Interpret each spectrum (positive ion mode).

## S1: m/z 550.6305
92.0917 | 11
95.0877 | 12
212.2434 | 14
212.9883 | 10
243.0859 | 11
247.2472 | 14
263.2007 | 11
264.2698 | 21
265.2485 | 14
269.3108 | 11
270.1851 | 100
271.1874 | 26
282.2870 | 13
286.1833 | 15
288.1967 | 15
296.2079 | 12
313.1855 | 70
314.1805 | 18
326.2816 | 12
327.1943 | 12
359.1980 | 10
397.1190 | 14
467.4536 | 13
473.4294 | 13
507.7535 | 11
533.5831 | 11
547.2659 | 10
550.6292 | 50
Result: Ion formula probably C38H80N+. A better scan would help confirm this. Some main peaks are unassigned, so the spectrum may be mixed. It comes off at 10.9 min.

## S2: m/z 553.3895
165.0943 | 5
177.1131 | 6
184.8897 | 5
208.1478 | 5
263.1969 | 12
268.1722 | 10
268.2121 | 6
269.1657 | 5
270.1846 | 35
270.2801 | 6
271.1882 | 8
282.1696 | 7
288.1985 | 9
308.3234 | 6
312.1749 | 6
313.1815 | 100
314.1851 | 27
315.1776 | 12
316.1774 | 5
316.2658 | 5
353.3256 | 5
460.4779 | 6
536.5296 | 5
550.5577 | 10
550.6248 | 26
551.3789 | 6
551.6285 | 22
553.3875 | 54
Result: Ion formula probably C30H58NaO5S+. A better scan would help confirm this. Confidence 0.69. It comes off at 10.9 min.
Candidates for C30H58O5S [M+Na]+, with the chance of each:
  Didodecyl 3,3'-sulphinylbispropionate, CCCCCCCCCCCCOC(=O)CC[S+]([O-])CCC(=O)OCCCCCCCCCCCC: 24%
  not listed: 76%
Peaks:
  553.3875 precursor
  353.3256 C23H45S+
  263.1969 C15H28NaO2+
  165.0943 C7H17O2S+

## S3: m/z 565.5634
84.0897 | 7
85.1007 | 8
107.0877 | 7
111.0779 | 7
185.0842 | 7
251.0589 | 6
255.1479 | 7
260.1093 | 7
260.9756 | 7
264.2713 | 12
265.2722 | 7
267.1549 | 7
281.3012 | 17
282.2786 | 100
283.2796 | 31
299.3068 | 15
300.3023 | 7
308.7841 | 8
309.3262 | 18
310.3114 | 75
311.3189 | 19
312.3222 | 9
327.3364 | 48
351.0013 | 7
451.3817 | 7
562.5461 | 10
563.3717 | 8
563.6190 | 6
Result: [M+H]+ of C36H72N2O2; a weak lead is N-[2-(hexadecanoylamino)ethyl]octadecanamide, CCCCCCCCCCCCCCCCCC(=O)NCCNC(=O)CCCCCCCCCCCCCCC or something close to it. A better scan would help confirm this. Confidence 0.65. It comes off at 10.9 min.
Candidates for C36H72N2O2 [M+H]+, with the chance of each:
  N-[2-(hexadecanoylamino)ethyl]octadecanamide, CCCCCCCCCCCCCCCCCC(=O)NCCNC(=O)CCCCCCCCCCCCCCC: 65%
  not listed: 35%
Peaks:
  327.3364 C20H43N2O+
  310.3114 C20H40NO+
  309.3262 C20H41N2+
  299.3068 C18H39N2O+
  282.2786 C18H36NO+
  85.1007 C6H13+

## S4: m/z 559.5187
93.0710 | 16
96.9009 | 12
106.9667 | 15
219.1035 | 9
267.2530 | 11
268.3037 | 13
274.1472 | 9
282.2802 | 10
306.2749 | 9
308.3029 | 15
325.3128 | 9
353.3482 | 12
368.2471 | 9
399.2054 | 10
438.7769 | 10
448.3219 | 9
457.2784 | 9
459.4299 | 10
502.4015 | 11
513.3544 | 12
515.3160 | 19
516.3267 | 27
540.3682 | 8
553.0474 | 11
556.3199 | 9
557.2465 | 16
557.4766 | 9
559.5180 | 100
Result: Ion formula probably C34H68N2NaO2+. Another ion of the same compound would help confirm this. It comes off at 11.0 min.

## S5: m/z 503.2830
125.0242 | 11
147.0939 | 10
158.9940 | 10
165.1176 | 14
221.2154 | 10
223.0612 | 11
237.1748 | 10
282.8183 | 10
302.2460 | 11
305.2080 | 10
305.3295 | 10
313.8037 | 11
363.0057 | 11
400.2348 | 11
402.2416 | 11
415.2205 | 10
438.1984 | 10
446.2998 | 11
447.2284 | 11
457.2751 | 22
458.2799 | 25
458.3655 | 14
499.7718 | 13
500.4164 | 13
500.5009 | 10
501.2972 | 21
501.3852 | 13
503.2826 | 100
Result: Losses from the precursor: CH2O2 to 457.2751. Small ions: 125.0242 C6H5O3+. It comes off at 11.2 min.

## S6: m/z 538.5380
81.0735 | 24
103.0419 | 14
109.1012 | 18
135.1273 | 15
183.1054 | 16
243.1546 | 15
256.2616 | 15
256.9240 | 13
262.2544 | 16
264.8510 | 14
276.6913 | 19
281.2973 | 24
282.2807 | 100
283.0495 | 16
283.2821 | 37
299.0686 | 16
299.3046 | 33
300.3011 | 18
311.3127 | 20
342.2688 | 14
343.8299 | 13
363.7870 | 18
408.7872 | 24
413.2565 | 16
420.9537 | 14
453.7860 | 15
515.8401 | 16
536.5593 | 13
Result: Ion formula probably C34H69N2O2+. The selected precursor is its M+1 isotope peak. It comes off at 11.6 min.

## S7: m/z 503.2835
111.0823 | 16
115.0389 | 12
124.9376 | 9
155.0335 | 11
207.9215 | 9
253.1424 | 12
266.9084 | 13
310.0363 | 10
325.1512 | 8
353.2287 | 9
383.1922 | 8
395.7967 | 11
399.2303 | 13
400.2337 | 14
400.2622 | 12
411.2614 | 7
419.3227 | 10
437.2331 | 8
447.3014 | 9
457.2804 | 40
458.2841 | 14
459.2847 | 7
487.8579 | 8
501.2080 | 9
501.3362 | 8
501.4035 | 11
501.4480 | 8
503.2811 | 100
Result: Losses from the precursor: CH2O2 to 457.2804. Small ions: 115.0389 C5H7O3+. It comes off at 11.7 min.

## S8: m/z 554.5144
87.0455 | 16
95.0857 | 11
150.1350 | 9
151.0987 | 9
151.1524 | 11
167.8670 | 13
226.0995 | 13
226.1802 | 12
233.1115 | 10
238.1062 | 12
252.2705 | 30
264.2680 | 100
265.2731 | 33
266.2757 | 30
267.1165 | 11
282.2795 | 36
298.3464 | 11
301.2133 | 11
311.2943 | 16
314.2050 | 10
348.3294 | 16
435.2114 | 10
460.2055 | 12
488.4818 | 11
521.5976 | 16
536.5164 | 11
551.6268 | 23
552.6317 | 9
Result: Probably Cer 34:1;O3, C34H67NO4, as [M+H]+. It comes off at 11.8 min.

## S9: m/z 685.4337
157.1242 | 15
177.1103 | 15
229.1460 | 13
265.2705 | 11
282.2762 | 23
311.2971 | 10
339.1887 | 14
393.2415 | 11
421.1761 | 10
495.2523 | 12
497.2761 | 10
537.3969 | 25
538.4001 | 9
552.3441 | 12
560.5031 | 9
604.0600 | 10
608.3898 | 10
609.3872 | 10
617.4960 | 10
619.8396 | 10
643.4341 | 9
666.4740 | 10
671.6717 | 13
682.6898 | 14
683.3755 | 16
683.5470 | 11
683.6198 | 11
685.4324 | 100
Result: Ion formula probably C42H63NaO4P+. Another ion of the same compound would help confirm this. Some main peaks are unassigned, so the spectrum may be mixed. It comes off at 12.7 min.

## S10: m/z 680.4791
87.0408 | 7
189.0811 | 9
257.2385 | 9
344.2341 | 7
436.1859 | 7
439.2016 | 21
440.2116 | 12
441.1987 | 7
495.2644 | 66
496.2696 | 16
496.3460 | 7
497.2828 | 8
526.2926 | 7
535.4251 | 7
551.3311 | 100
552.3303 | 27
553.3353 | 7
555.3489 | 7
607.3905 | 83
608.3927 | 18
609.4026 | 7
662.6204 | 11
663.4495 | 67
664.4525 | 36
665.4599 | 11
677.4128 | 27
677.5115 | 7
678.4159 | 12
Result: Ion formula probably C42H67NO4P+. Confidence 0.62. It comes off at 12.8 min.
Peaks:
  664.4525 C41H63NO4P+ (loss of CH4)
  663.4495 C42H64O4P+ (loss of NH3)
  609.4026 C38H58O4P+ (loss of C4H9N)
  607.3905 C38H56O4P+ (loss of C4H11N)
  551.3311 C34H48O4P+
  535.4251 C33H60O3P+
  497.2828 C30H42O4P+
  495.2644 C30H40O4P+
  439.2016 C26H32O4P+
  344.2341 C18H35NO3P+

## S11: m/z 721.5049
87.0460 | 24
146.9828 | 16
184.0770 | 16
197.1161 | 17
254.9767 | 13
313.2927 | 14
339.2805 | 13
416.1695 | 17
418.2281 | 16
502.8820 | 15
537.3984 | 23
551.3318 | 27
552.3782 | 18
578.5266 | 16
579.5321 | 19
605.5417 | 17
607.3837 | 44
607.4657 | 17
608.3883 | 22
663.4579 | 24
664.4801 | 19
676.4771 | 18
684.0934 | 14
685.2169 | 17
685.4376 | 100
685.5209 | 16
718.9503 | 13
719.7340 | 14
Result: Ion formula probably C44H70N2O4P+. Another ion of the same compound would help confirm this. It comes off at 12.8 min.

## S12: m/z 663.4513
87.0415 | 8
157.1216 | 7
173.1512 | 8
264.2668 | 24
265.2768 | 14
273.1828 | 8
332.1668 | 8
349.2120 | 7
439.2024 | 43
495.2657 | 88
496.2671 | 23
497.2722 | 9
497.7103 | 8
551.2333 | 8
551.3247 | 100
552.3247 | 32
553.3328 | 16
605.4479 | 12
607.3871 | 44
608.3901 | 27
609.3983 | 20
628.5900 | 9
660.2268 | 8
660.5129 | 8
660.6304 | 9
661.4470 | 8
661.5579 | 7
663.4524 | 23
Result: [M+H]+ of C42H63O4P; a weak lead is Tris(2,4-di-tert-butylphenyl)phosphate, CC(C)(C)c1ccc(OP(=O)(Oc2ccc(C(C)(C)C)cc2C(C)(C)C)Oc2ccc(C(C)(C)C)cc2C(C)(C)C)c(C(C)(C)C)c1 or something close to it. A better scan would help confirm this. Confidence 0.53. It comes off at 12.8 min.
Candidates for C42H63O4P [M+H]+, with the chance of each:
  Tris(2,4-di-tert-butylphenyl)phosphate, CC(C)(C)c1ccc(OP(=O)(Oc2ccc(C(C)(C)C)cc2C(C)(C)C)Oc2ccc(C(C)(C)C)cc2C(C)(C)C)c(C(C)(C)C)c1: 39%
  tris(2,6-ditert-butylphenyl) phosphate, CC(C)(C)c1cccc(C(C)(C)C)c1OP(=O)(Oc1c(C(C)(C)C)cccc1C(C)(C)C)Oc1c(C(C)(C)C)cccc1C(C)(C)C: 5%
  tris(2,5-ditert-butylphenyl) phosphate, CC(C)(C)c1ccc(C(C)(C)C)c(OP(=O)(Oc2cc(C(C)(C)C)ccc2C(C)(C)C)Oc2cc(C(C)(C)C)ccc2C(C)(C)C)c1: 3%
  not listed: 53%
Peaks:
  607.3871 C38H56O4P+ (loss of C4H8)
  551.3247 C34H48O4P+
  495.2657 C30H40O4P+
  439.2024 C26H32O4P+

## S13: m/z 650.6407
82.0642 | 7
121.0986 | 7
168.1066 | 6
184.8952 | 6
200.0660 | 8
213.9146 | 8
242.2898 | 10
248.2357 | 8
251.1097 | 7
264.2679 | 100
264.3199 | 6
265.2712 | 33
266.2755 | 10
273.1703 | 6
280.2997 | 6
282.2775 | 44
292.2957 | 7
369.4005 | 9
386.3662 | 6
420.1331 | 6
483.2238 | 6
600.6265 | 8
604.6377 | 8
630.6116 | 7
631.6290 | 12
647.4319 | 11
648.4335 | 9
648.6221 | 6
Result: C42H84NO3+; most likely C42H83NO3 as [M+H]+. No structure assigned. Likely class: Sphingolipids. Confidence 0.75. It comes off at 13.0 min.
Peaks:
  604.6377 C41H82NO+ (loss of CH2O2)
  386.3662 C23H48NO3+
  282.2775 C18H36NO+
  280.2997 C19H38N+
  264.2679 C18H34N+
  248.2357 C17H30N+
  82.0642 C5H8N+

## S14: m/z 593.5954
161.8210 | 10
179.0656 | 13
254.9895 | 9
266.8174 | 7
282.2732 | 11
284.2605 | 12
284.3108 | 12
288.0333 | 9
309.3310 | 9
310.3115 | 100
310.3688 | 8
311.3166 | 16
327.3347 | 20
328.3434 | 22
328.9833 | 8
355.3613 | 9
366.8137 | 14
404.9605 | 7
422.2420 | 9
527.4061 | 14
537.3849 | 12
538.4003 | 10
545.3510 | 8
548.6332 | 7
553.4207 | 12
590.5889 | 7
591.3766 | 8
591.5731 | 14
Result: C38H77N2O2+; most likely C38H76N2O2 as [M+H]+. No structure assigned. Likely class: Fatty Acyls. Confidence 0.75. It comes off at 13.1 min.
Candidates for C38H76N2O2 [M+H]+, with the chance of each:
  CCCCCCCCCCCCCCCCCC(=O)NCCNC(=O)CCCCCCCCCCCCCCCCC: 38%
  CC(C)CCCCCCCCCCCCCCC(=O)NCCNC(=O)CCCCCCCCCCCCCCC(C)C: 6%
  not listed: 56%
Peaks:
  327.3347 C20H43N2O+
  310.3115 C20H40NO+
  284.2605 C17H34NO2+

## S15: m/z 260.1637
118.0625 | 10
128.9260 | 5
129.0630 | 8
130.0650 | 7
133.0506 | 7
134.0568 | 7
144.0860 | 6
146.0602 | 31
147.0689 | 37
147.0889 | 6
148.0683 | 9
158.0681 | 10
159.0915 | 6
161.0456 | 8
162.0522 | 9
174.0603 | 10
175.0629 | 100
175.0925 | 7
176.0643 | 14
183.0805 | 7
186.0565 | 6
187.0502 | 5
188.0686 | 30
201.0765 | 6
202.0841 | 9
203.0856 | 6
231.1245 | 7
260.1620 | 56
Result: Small ions: 130.0650 C9H8N+. Tentative formulas, best first: C16H22NO2+ (score 0.31, explains 40%). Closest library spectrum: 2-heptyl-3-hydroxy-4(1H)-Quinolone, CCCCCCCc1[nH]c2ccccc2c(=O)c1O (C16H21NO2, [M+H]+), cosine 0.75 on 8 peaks; too weak to name it. It comes off at 13.4 min.

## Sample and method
Source given for the study: Homo sapiens
Mass spectrometer: maXis
Study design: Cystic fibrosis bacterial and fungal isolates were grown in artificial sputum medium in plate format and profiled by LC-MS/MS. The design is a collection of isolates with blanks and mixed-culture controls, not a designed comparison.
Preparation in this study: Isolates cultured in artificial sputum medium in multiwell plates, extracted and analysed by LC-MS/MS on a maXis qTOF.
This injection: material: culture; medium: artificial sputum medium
Project: CF Strains ASM Media
Accession: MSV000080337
